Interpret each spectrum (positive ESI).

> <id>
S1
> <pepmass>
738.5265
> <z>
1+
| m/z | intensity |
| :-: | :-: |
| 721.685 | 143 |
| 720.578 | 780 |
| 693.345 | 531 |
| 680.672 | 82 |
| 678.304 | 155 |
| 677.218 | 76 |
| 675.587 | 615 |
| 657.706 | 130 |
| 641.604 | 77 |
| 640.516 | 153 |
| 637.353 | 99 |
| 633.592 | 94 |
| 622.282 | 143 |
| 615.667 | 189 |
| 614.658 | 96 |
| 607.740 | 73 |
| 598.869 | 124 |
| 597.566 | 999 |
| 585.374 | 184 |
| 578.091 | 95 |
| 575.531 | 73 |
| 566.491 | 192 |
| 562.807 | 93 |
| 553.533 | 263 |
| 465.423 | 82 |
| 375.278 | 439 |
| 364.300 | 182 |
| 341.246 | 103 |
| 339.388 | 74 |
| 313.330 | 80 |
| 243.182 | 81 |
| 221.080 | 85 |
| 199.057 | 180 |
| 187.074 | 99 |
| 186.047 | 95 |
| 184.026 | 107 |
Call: Best ion formula, uncertain: C38H77NO10P+. Retention 40.0 min.

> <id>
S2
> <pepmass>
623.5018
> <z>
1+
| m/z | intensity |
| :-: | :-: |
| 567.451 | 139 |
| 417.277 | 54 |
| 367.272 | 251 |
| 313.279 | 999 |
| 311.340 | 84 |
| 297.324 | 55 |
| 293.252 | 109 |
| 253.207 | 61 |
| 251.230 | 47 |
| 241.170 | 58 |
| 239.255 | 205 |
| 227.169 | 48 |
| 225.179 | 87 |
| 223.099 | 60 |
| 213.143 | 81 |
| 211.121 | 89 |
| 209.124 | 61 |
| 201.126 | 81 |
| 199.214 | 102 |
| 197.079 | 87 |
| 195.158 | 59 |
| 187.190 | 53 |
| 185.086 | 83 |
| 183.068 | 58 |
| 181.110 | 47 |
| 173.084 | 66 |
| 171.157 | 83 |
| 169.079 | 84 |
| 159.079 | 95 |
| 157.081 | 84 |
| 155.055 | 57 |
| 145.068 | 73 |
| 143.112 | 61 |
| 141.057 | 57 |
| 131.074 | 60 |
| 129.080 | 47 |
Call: Ion formula C41H67O4+; adduct and structure open. This scan alone may not settle the call. Some main peaks are unassigned, so the spectrum may be mixed. Retention 40.5 min.

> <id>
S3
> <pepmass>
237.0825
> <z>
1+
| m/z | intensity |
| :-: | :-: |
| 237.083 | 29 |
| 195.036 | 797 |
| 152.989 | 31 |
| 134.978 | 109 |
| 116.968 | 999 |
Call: Reads as calcium adduct ion (CaC8H21O3S+). Estimated probability 0.93. Retention 40.5 min.

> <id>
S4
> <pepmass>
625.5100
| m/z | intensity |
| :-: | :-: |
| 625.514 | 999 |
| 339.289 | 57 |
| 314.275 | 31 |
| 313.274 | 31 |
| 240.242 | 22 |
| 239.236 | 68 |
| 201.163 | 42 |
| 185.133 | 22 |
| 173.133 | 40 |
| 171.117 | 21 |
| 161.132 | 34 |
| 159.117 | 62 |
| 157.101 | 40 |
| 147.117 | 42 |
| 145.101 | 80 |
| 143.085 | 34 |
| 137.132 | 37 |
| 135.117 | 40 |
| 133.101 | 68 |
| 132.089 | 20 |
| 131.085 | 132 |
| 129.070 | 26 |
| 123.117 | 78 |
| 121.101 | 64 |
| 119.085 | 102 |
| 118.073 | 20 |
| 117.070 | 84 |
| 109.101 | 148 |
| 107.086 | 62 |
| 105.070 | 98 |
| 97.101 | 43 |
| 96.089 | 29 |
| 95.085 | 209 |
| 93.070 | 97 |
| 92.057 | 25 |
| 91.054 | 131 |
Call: By mass alone: 173.133 C13H17+, 171.117 C13H15+, 161.132 C12H17+, 159.117 C12H15+, 157.101 C12H13+, 147.117 C11H15+, 145.101 C11H13+, 143.085 C11H11+, 137.132 C10H17+, 135.117 C10H15+, 133.101 C10H13+, 131.085 C10H11+, 129.070 C10H9+, 123.117 C9H15+, 121.101 C9H13+, 119.085 C9H11+, 117.070 C9H9+, 109.101 C8H13+, 107.086 C8H11+, 105.070 C8H9+, 97.101 C7H13+, 95.085 C7H11+, 93.070 C7H9+, 91.054 C7H7+. Possible markers: 91.054 (benzyl or tropylium). Retention 40.5 min.

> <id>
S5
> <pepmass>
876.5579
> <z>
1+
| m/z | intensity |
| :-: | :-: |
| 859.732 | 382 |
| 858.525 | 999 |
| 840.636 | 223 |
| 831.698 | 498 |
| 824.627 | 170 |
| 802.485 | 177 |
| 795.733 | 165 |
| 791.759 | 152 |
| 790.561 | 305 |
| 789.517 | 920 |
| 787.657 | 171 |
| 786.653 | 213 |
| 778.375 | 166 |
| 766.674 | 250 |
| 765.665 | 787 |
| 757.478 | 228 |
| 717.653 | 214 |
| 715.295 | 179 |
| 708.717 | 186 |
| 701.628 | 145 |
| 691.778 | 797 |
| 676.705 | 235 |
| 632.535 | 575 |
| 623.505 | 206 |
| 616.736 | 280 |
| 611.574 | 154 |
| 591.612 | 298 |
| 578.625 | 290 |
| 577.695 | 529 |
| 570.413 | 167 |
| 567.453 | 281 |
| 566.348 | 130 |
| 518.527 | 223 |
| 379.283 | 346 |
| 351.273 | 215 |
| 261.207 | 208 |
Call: Best ion formula, uncertain: C45H83NO13P+. Retention 40.7 min.

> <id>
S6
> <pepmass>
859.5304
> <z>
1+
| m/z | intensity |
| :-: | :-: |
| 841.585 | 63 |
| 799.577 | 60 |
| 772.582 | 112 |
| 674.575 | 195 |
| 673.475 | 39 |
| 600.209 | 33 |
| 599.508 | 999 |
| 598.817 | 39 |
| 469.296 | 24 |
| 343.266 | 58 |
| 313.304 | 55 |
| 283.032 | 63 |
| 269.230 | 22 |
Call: Best ion formula, uncertain: C45H80O13P+. Retention 40.8 min.

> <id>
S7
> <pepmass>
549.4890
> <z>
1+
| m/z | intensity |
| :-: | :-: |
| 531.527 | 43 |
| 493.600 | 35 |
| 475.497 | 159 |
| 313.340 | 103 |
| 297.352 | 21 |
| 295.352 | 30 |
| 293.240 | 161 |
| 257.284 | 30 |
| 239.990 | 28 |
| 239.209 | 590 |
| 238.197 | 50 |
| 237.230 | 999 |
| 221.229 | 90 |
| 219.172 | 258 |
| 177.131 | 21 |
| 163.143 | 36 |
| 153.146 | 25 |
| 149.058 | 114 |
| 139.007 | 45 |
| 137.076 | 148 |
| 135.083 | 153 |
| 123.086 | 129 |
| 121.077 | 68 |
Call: Ion formula C35H65O4+; adduct and structure open. This scan alone may not settle the call. Retention 41.0 min.

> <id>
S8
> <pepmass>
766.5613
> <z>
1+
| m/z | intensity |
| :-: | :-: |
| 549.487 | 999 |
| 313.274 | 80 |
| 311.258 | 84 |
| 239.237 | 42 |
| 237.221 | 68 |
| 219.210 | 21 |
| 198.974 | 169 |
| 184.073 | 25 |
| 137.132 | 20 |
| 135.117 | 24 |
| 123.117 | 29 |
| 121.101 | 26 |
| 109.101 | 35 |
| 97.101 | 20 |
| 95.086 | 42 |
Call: Best ion formula, uncertain: C40H81NO10P+. Estimated probability 0.54. Retention 41.1 min.
Fragment ions: 549.487 C35H65O4+; 313.274 C19H37O3+; 311.258 C19H35O3+; 239.237 C16H31O+; 237.221 C16H29O+; 95.086 C7H11+

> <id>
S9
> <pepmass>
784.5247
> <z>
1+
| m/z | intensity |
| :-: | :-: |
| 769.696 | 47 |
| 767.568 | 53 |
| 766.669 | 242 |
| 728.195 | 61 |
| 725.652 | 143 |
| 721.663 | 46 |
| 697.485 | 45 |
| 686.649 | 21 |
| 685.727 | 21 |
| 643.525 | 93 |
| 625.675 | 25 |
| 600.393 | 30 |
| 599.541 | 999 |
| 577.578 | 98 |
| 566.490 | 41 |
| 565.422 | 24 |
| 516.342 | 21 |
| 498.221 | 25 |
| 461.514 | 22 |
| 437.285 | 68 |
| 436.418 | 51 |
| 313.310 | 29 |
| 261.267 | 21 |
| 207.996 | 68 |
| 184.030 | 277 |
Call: Best ion formula, uncertain: C48H70N3O6+. This ion alone may not settle the call. Retention 41.2 min.

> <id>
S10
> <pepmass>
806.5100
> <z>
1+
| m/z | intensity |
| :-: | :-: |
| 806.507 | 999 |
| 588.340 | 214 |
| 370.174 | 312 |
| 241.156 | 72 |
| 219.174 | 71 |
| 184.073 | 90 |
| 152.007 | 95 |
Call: Tentatively CC(C)Cc1cc(Cn2c(=O)n(Cc3cc(CC(C)C)c(O)c(C(C)(C)C)c3)c(=O)n(Cc3cc(CC(C)C)c(O)c(C(C)(C)C)c3)c2=O)cc(C(C)(C)C)c1O or a related isomer (C48H69N3O6, [M+Na]+). Likely class: Benzene and substituted derivatives. Estimated probability 0.51. Retention 41.2 min.
Structure candidates for C48H69N3O6 [M+Na]+, most likely first: Irganox 3114, CC(C)(C)c1cc(Cn2c(=O)n(Cc3cc(C(C)(C)C)c(O)c(C(C)(C)C)c3)c(=O)n(Cc3cc(C(C)(C)C)c(O)c(C(C)(C)C)c3)c2=O)cc(C(C)(C)C)c1O 30%; CC(C)Cc1cc(Cn2c(=O)n(Cc3cc(CC(C)C)c(O)c(C(C)(C)C)c3)c(=O)n(Cc3cc(CC(C)C)c(O)c(C(C)(C)C)c3)c2=O)cc(C(C)(C)C)c1O 3%; something else 67%
Fragment ions: 806.507 precursor; 588.340 C33H47N3NaO5+; 370.174 C18H25N3NaO4+; 241.156 C15H22NaO+; 219.174 C15H23O+; 184.073 C10H11NNaO+; 152.007 C3H3N3NaO3+

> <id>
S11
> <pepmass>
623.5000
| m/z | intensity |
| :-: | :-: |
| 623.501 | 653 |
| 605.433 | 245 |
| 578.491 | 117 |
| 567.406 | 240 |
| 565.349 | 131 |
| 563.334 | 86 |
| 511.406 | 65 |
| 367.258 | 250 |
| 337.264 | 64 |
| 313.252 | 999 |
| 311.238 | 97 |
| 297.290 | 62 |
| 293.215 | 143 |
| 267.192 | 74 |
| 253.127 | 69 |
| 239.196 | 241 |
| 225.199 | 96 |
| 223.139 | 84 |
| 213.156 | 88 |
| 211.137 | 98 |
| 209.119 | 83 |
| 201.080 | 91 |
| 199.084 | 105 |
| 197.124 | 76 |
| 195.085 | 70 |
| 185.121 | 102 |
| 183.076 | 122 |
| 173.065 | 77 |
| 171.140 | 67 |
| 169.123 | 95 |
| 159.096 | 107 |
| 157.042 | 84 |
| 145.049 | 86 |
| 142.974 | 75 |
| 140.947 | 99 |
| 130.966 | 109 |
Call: Ion formula C41H67O4+; adduct and structure open. This scan alone may not settle the call. Retention 41.5 min.

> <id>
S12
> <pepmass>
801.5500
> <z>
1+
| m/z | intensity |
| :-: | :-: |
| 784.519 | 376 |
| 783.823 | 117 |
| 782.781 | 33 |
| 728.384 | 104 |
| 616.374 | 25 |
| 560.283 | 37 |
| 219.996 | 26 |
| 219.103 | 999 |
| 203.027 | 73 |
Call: Best ion formula, uncertain: C48H73N4O6+. This ion alone may not settle the call. Retention 41.9 min.

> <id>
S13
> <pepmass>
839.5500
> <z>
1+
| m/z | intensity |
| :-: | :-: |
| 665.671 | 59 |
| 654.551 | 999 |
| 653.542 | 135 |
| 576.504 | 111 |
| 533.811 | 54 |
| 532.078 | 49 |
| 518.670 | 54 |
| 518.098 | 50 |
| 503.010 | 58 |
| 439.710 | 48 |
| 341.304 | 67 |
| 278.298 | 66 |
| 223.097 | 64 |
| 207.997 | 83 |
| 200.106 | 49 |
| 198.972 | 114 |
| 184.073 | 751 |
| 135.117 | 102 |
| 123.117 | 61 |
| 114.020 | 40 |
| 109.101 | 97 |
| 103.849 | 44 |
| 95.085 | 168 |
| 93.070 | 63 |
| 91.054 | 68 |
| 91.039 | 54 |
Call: By mass alone: 135.117 C10H15+, 123.117 C9H15+, 109.101 C8H13+, 95.085 C7H11+, 93.070 C7H9+, 91.054 C7H7+, 91.039 C3H7O3+. Retention 42.3 min.

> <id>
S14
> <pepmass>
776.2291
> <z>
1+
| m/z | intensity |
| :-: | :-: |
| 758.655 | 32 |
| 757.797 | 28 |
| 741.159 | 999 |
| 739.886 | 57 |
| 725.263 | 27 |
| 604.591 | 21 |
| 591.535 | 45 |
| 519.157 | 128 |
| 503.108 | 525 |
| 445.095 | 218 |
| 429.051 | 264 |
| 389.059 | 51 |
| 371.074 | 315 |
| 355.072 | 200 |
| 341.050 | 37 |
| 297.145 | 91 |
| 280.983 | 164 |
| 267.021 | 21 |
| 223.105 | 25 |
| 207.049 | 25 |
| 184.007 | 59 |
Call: Reads as siloxane background ion. This scan alone may not settle the call. Estimated probability 0.93. Retention 42.5 min.

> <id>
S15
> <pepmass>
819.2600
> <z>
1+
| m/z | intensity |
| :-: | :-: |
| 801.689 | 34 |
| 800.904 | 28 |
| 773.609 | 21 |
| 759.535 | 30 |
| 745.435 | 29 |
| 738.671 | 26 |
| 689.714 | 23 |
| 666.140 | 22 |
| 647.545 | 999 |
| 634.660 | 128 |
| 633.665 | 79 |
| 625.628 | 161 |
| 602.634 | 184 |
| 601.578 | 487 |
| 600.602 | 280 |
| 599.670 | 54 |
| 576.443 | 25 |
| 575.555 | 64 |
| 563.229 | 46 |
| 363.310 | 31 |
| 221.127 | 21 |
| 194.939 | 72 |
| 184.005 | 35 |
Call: Best ion formula, uncertain: C44H44NaO14+. Some main peaks are unassigned, so the spectrum may be mixed. Retention 42.5 min.

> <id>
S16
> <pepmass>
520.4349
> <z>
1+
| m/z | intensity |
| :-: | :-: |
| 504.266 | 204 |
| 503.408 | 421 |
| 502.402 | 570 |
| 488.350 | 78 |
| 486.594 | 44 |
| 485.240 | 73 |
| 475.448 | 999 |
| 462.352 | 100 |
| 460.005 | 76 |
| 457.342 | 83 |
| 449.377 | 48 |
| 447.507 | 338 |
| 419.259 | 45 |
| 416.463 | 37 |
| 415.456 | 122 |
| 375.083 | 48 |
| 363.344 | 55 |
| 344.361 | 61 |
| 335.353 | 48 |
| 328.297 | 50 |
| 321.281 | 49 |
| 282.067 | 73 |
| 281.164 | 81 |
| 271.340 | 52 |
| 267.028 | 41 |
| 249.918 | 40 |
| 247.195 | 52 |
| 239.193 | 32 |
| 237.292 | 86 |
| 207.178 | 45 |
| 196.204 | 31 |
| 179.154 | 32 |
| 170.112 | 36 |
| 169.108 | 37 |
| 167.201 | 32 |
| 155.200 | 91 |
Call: Best ion formula, uncertain: C32H58NO4+. Some main peaks are unassigned, so the spectrum may be mixed. Retention 42.7 min.

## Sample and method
Organism or sample type: Mus musculus
Acquired on: LTQ Orbitrap Velos
Study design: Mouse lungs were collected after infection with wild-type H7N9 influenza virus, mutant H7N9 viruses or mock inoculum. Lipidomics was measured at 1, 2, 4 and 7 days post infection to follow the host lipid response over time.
Run details: method: lipidomics LC-MS/MS positive mode, LTQ Orbitrap Velos; time: 1 days; treatment: mock infection (PBS); material: lung
Dataset: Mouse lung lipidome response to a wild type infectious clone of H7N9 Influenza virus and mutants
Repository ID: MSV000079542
